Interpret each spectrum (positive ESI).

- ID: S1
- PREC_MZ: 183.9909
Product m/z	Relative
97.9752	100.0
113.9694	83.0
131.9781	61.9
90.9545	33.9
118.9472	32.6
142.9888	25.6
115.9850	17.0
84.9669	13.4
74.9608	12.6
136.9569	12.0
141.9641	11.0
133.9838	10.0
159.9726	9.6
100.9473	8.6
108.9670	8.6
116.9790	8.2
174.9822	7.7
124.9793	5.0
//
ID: Reads as inorganic or metal-containing ion. Estimated probability 0.80. tR 624 s.

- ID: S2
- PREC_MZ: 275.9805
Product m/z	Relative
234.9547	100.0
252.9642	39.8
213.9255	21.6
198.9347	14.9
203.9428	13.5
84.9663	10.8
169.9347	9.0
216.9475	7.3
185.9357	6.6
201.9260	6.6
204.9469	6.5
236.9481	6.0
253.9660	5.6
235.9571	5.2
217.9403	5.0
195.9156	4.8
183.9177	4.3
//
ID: Reads as inorganic or metal-containing ion. Estimated probability 0.80. tR 625 s.

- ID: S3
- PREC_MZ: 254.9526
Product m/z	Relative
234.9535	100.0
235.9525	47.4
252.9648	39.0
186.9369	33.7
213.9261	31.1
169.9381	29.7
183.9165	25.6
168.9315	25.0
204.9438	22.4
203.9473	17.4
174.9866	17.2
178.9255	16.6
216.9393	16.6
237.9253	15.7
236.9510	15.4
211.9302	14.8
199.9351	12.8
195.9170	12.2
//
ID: Reads as inorganic or metal-containing ion. A better scan would help confirm this. Estimated probability 0.78. tR 627 s.

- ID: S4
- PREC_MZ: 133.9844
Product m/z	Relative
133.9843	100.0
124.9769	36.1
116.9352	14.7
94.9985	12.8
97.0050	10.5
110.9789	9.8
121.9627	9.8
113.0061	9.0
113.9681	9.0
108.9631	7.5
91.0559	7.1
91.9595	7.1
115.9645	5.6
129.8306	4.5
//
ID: Ion formula probably C2H4N3S2+. tR 628 s.

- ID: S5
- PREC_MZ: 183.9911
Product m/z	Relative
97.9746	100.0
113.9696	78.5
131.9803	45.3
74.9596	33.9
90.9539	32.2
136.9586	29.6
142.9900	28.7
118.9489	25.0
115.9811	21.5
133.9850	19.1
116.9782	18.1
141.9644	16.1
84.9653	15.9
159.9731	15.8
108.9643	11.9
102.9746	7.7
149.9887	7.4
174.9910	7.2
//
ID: Reads as inorganic or metal-containing ion. Estimated probability 0.80. tR 629 s.

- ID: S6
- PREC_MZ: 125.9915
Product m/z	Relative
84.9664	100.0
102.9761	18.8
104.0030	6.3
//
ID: Reads as inorganic or metal-containing ion. Estimated probability 0.80. tR 630 s.

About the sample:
Acquired on: impact
Sample metadata: run type: blank; method: organic extract, LC-MS positive
Study: Leishmania major ear infection Apr 2017
